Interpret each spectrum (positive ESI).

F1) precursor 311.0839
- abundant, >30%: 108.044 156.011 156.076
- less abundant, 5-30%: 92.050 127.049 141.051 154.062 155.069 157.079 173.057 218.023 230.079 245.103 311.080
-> Likely Sulfadimethoxine, COc1cc(NS(=O)(=O)c2ccc(N)cc2)nc(OC)n1 (C12H14N4O4S, [M+H]+). Class: Benzene and substituted derivatives. A better scan would help confirm this. Estimated probability 0.72. RT = 4.3 min.
Fragment ions: 92.050 C6H6N+ (piece *c1ccc(N)cc1) | 108.044 C6H6NO+ | 127.049 C5H7N2O2+ | 154.062 C6H8N3O2+ (piece *Nc1cc(OC)nc(OC)n1) | 156.011 C6H6NO2S+ (piece *S(=O)(=O)c1ccc(N)cc1) | 156.076 C6H10N3O2+ (piece *Nc1cc(OC)nc(OC)n1) | 173.057 C6H9N2O4+ | 218.023 C6H8N3O4S+ (piece *S(=O)(=O)Nc1cc(OC)nc(OC)n1) | 245.103 C12H13N4O2+ | 311.080 C12H15N4O4S+ precursor
Candidates for C12H14N4O4S [M+H]+, with the chance of each: Sulfadimethoxine, COc1cc(NS(=O)(=O)c2ccc(N)cc2)nc(OC)n1, p=72% | sulphamoprine, COc1cc(OC)nc(NS(=O)(=O)c2ccc(N)cc2)n1, p=8% | Sulfadoxine, COc1ncnc(NS(=O)(=O)c2ccc(N)cc2)c1OC, p=5% | other, p=15%

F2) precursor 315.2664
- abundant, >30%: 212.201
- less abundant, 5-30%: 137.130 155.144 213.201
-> Tentatively 2-[3-(decanoylamino)propyl-dimethylazaniumyl]acetate, CCCCCCCCCC(=O)NCCC[N+](C)(C)CC(=O)[O-] (C17H34N2O3, [M+H]+). Estimated probability 0.54. RT = 5.1 min.
Fragment ions: 155.144 C10H19O+ | 212.201 C13H26NO+
Candidates for C17H34N2O3 [M+H]+, with the chance of each: 2-[3-(decanoylamino)propyl-dimethylazaniumyl]acetate, CCCCCCCCCC(=O)NCCC[N+](C)(C)CC(=O)[O-], p=54% | other, p=46%

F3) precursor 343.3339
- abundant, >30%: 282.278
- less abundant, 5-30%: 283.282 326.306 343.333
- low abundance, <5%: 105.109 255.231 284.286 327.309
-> Ion formula probably C20H43N2O2+. Estimated probability 0.80. RT = 7.3 min.
Fragment ions: 282.278 C18H36NO+ | 326.306 C20H40NO2+ | 343.333 C20H43N2O2+ precursor
Candidates for C20H42N2O2 [M+H]+, with the chance of each: N-[2-(2-hydroxyethylamino)ethyl]hexadecanamide, CCCCCCCCCCCCCCCC(=O)NCCNCCO, p=13% | 2-(hexadecanoylamino)-N,N-dimethylethanamine oxide, CCCCCCCCCCCCCCCC(=O)NCC[N+](C)(C)[O-], p=4% | other, p=83%

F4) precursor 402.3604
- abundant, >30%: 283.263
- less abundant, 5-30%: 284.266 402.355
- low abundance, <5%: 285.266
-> Ion formula probably C23H48NO4+. Estimated probability 0.63. RT = 7.9 min.
Fragment ions: 283.263 C18H35O2+ | 402.355 C23H48NO4+ precursor
Candidates for C23H48NO4 [M]+, with the chance of each: 2-hexadecanoyloxyethyl-bis(2-hydroxyethyl)-methylazanium, CCCCCCCCCCCCCCCC(=O)OCC[N+](C)(CCO)CCO, p=47% | other, p=53%

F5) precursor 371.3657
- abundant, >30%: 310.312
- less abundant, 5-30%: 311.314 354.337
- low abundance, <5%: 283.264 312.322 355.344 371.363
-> Likely formula C22H46N2O2 ([M+H]+, ion C22H47N2O2+). Estimated probability 0.99. RT = 8.1 min.
Fragment ions: 310.312 C20H40NO+ | 354.337 C22H44NO2+ | 371.363 C22H47N2O2+ precursor
Candidates for C22H46N2O2 [M+H]+, with the chance of each: N-[2-(2-hydroxyethylamino)ethyl]octadecanamide, CCCCCCCCCCCCCCCCCC(=O)NCCNCCO, p=30% | N-(2-aminoethyl)-N-(2-hydroxyethyl)octadecanamide, CCCCCCCCCCCCCCCCCC(=O)N(CCN)CCO, p=3% | other, p=67%

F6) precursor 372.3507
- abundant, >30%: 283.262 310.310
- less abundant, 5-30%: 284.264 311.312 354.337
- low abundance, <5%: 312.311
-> Likely formula C22H45NO3 ([M+H]+, ion C22H46NO3+). Estimated probability 0.82. RT = 8.1 min.
Fragment ions: 283.262 C18H35O2+ | 310.310 C20H40NO+ | 354.337 C22H44NO2+
Candidates for C22H46NO3 [M]+, with the chance of each: 2-hexadecanoyloxyethyl-(2-hydroxyethyl)-dimethylazanium, CCCCCCCCCCCCCCCC(=O)OCC[N+](C)(C)CCO, p=11% | other, p=89%

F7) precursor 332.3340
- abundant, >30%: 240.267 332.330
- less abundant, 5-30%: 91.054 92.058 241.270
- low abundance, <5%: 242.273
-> Tentatively Benzyl-dimethyl-tetradecylammonium, CCCCCCCCCCCCCC[N+](C)(C)Cc1ccccc1 or a related isomer (C23H42N, [M]+). Estimated probability 0.65. RT = 8.2 min.
Fragment ions: 91.054 C7H7+ | 240.267 C16H34N+ | 332.330 C23H42N+ precursor
Candidates, with the chance of each: Benzyl-dimethyl-tetradecylammonium, CCCCCCCCCCCCCC[N+](C)(C)Cc1ccccc1 as [M]+, p=36% | N-benzylhexadecan-1-amine, CCCCCCCCCCCCCCCCNCc1ccccc1 as [M+H]+, p=3% | other, p=61%

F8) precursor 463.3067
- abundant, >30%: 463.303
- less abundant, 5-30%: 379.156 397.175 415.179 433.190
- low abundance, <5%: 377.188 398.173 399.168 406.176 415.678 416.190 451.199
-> Ion formula probably C25H44NaO6+. Another ion of the same compound would help confirm this. RT = 8.2 min

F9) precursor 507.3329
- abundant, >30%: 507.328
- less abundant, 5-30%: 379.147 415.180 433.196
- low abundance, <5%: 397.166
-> Ion formula probably C29H47O7+. A better scan would help confirm this. RT = 8.3 min

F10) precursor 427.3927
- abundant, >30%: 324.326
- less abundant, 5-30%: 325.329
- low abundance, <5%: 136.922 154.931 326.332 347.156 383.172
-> Tentatively carboxymethyl-dimethyl-[3-(octadecanoylamino)propyl]azanium, CCCCCCCCCCCCCCCCCC(=O)NCCC[N+](C)(C)CC(=O)[O-] or a related isomer (C25H50N2O3, [M+H]+). Estimated probability 0.69. RT = 8.4 min.
Fragment ions: 324.326 C21H42NO+
Candidates for C25H50N2O3 [M+H]+, with the chance of each: carboxymethyl-dimethyl-[3-(octadecanoylamino)propyl]azanium, CCCCCCCCCCCCCCCCCC(=O)NCCC[N+](C)(C)CC(=O)[O-], p=69% | CC(C)CCCCCCCCCCCCCCC(=O)NCCC[N+](C)(C)CC(=O)[O-], p=6% | other, p=25%

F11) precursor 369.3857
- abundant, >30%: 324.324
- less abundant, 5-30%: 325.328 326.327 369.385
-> [M+H]+ of C23H48N2O; probably Stearamidopropyl dimethylamine, CCCCCCCCCCCCCCCCCC(=O)NCCCN(C)C or a near isomer. Class: Fatty Acyls. Estimated probability 0.80. RT = 8.4 min.
Fragment ions: 324.324 C21H42NO+ | 369.385 C23H49N2O+ precursor
Candidates for C23H48N2O [M+H]+, with the chance of each: Stearamidopropyl dimethylamine, CCCCCCCCCCCCCCCCCC(=O)NCCCN(C)C, p=80% | other, p=20%

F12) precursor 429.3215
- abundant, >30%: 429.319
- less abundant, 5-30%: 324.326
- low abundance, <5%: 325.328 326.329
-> Ion formula probably C22H46NaO6+. Another ion of the same compound would help confirm this. RT = 8.5 min

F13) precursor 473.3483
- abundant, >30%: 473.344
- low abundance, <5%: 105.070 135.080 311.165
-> Likely formula C24H50O7 ([M+Na]+, ion C24H50NaO7+). Class: Organooxygen compounds. Another ion of the same compound would help confirm this. Estimated probability 0.87. RT = 8.5 min.
Fragment ions: 105.070 C8H9+ | 473.344 C24H50NaO7+ precursor

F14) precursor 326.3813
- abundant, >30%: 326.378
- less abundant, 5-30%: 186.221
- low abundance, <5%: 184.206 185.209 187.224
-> Tentatively Didecyl-dimethylammonium, CCCCCCCCCC[N+](C)(C)CCCCCCCCCC or a related isomer (C22H48N, [M]+). Class: Organonitrogen compounds. A better scan would help confirm this. Estimated probability 0.69. RT = 8.6 min.
Fragment ions: 184.206 C12H26N+ | 186.221 C12H28N+ | 326.378 C22H48N+ precursor
Candidates for C22H48N [M]+, with the chance of each: Didecyl-dimethylammonium, CCCCCCCCCC[N+](C)(C)CCCCCCCCCC, p=36% | dodecyl-dimethyl-octylazanium, CCCCCCCCCCCC[N+](C)(C)CCCCCCCC, p=4% | other, p=60%

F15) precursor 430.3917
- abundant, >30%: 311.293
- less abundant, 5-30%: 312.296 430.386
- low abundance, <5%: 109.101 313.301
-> Tentatively bis(2-hydroxyethyl)-methyl-(2-octadecanoyloxyethyl)azanium, CCCCCCCCCCCCCCCCCC(=O)OCC[N+](C)(CCO)CCO or a related isomer (C25H52NO4, [M]+). Estimated probability 0.62. RT = 8.7 min.
Fragment ions: 311.293 C20H39O2+ | 430.386 C25H52NO4+ precursor
Candidates, with the chance of each: bis(2-hydroxyethyl)-methyl-(2-octadecanoyloxyethyl)azanium, CCCCCCCCCCCCCCCCCC(=O)OCC[N+](C)(CCO)CCO as [M]+, p=62% | 2-(2-prop-2-enoxyethoxy)ethyl octadecanoate, C=CCOCCOCCOC(=O)CCCCCCCCCCCCCCCCC as [M+NH4]+, p=4% | 2-[2-[2-(methylamino)ethoxy]ethoxy]ethyl octadecanoate, CCCCCCCCCCCCCCCCCC(=O)OCCOCCOCCNC as [M+H]+, p=3% | other, p=31%

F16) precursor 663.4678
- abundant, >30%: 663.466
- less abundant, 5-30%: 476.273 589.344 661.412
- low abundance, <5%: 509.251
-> Ion formula probably C33H68NaO11+. Another ion of the same compound would help confirm this. RT = 8.8 min

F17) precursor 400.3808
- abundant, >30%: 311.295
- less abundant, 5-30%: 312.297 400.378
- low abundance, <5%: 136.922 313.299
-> Tentatively 2-hydroxyethyl-dimethyl-(2-octadecanoyloxyethyl)azanium, CCCCCCCCCCCCCCCCCC(=O)OCC[N+](C)(C)CCO or a related isomer (C24H50NO3, [M]+). Estimated probability 0.59. RT = 8.9 min.
Fragment ions: 311.295 C20H39O2+ | 400.378 C24H50NO3+ precursor
Candidates for C24H50NO3 [M]+, with the chance of each: 2-hydroxyethyl-dimethyl-(2-octadecanoyloxyethyl)azanium, CCCCCCCCCCCCCCCCCC(=O)OCC[N+](C)(C)CCO, p=59% | other, p=41%

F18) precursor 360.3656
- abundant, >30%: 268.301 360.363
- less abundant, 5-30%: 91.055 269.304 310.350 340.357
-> Tentatively Cetalkonium, CCCCCCCCCCCCCCCC[N+](C)(C)Cc1ccccc1 or a related isomer (C25H46N, [M]+). Estimated probability 0.63. RT = 8.9 min.
Fragment ions: 91.055 C7H7+ | 268.301 C18H38N+ | 310.350 C21H44N+ | 360.363 C25H46N+ precursor
Candidates, with the chance of each: Cetalkonium, CCCCCCCCCCCCCCCC[N+](C)(C)Cc1ccccc1 as [M]+, p=63% | N-benzyl-N-methylheptadecan-1-amine, CCCCCCCCCCCCCCCCCN(C)Cc1ccccc1 as [M+H]+, p=4% | N-benzyl-7-methyl-N-(7-methyloctyl)octan-1-amine, CC(C)CCCCCCN(CCCCCCC(C)C)Cc1ccccc1 as [M+H]+, p=3% | other, p=30%

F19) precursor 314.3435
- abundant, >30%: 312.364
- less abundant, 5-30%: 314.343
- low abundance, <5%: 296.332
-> Ion formula C20H44NO+; adduct and structure open. A better scan would help confirm this. Much of the strong signal is not assigned to this ion. RT = 8.9 min

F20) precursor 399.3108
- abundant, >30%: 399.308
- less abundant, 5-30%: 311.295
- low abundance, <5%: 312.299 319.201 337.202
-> Likely formula C21H44O5 ([M+Na]+, ion C21H44NaO5+). Another ion of the same compound would help confirm this. Estimated probability 0.73. RT = 9.0 min.
Fragment ions: 311.295 C20H39O2+ | 399.308 C21H44NaO5+ precursor

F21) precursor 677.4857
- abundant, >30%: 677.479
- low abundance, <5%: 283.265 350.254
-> Ion formula C34H70NaO11+; adduct and structure open. Another ion of the same compound would help confirm this. RT = 9.3 min

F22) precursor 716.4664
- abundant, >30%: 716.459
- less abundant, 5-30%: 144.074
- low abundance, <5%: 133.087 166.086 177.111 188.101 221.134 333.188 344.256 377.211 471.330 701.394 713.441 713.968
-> Ion formula probably C34H70NO12S+. A better scan would help confirm this. Estimated probability 0.72. RT = 9.6 min

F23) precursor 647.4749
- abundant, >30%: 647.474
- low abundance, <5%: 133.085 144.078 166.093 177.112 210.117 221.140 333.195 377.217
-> Likely formula C33H68O10 ([M+Na]+, ion C33H68NaO10+). Estimated probability 0.77. RT = 9.8 min.
Fragment ions: 221.140 C10H21O5+ | 377.217 C16H34NaO8+ | 647.474 C33H68NaO10+ precursor
Candidates for C33H68O10 [M+Na]+, with the chance of each: CCCCCCCCCCCCCCCOCCOCCOCCOCCOCCOCCOCCOCCOCCO, p=39% | CCCCCCCCCCCCCOCCOCCOCCOCCOCCOCCOCCOCCOCCOCC, p=12% | CCCCCCCCCCCCOCC(C)OCC(C)OCC(C)OCCOCCOCCOCCOCCOCCO, p=5% | other, p=44%

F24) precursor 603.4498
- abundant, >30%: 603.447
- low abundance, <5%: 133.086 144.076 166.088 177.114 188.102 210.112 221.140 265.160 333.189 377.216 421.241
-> Likely formula C31H64O9 ([M+Na]+, ion C31H64NaO9+). Estimated probability 0.77. RT = 9.8 min.
Fragment ions: 333.189 C14H30NaO7+ | 377.216 C16H34NaO8+ | 421.241 C18H38NaO9+ | 603.447 C31H64NaO9+ precursor
Candidates for C31H64O9 [M+Na]+, with the chance of each: CCCCCCCCCCCCCCCOCCOCCOCCOCCOCCOCCOCCOCCO, p=28% | CCCCCCCCCCCCCOCCOCCOCCOCCOCCOCCOCCOCCOCC, p=16% | CCCCCCCCCCCCOCC(C)OCC(C)OCC(C)OCCOCCOCCOCCOCCO, p=4% | other, p=52%

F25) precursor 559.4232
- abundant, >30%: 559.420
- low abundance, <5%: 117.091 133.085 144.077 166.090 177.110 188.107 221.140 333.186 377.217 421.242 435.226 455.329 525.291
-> Likely formula C29H60O8 ([M+Na]+, ion C29H60NaO8+). Class: Organooxygen compounds. Estimated probability 0.72. RT = 9.9 min.
Fragment ions: 117.091 C6H13O2+ | 333.186 C14H30NaO7+ | 377.217 C16H34NaO8+ | 455.329 C24H48NaO6+ | 559.420 C29H60NaO8+ precursor
Candidates for C29H60O8 [M+Na]+, with the chance of each: CCCCCCCCCCCCCOCCOCCOCCOCCOCCOCCOCCOCC, p=36% | CCCCCCCCCCCCCCCOCCOCCOCCOCCOCCOCCOCCO, p=15% | CCCCCCCCCCCCOCCOCCOCCOCCOCCCCCOCCOCCO, p=4% | other, p=45%

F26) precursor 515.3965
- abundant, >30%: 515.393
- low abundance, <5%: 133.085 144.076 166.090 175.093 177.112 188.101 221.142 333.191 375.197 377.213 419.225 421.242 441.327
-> Ion formula probably C27H56NaO7+. Another ion of the same compound would help confirm this. RT = 9.9 min

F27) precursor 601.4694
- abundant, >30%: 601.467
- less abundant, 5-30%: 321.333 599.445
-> Ion formula C32H66NaO8+; adduct and structure open. Another ion of the same compound would help confirm this. RT = 11.2 min

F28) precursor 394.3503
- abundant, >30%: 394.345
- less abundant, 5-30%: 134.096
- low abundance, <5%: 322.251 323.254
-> Likely DODPA, CC(C)(C)CC(C)(C)c1ccc(Nc2ccc(C(C)(C)CC(C)(C)C)cc2)cc1 (C28H43N, [M+H]+). Estimated probability 0.71. RT = 11.9 min.
Fragment ions: 134.096 C9H12N+ | 322.251 C23H32N+ (piece *C(C)(C)c1ccc(Nc2ccc(C(C)(C)CC(C)(C)C)cc2)cc1) | 394.345 C28H44N+ precursor
Candidates for C28H43N [M+H]+, with the chance of each: DODPA, CC(C)(C)CC(C)(C)c1ccc(Nc2ccc(C(C)(C)CC(C)(C)C)cc2)cc1, p=71% | CCCCCC(C)(C)c1ccc(Nc2ccc(C(C)(C)CCCCC)cc2)cc1, p=12% | CCC(C)(C)C(C)(C)c1ccc(Nc2ccc(C(C)(C)C(C)(C)CC)cc2)cc1, p=4% | other, p=13%

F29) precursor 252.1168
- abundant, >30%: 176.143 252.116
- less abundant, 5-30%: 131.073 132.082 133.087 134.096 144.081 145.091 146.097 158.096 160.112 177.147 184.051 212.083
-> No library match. Ranked ion formulas (unconfirmed): C12H18N3OS+ (score 0.36, explains 87%). RT = 14.2 min

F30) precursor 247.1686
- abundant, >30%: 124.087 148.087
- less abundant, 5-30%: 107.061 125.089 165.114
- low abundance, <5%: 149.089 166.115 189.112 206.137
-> Ion formula probably C12H19N6+. Estimated probability 0.74. RT = 14.2 min.
Fragment ions: 107.061 C6H7N2+ | 124.087 C6H10N3+ | 148.087 C8H10N3+ | 165.114 C8H13N4+

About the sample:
Source given for the study: Homo sapiens
MS platform: maXis
Material: child mattress dust
Health: no asthma
Data set: Mattress Dust
Tags: asthma
Repository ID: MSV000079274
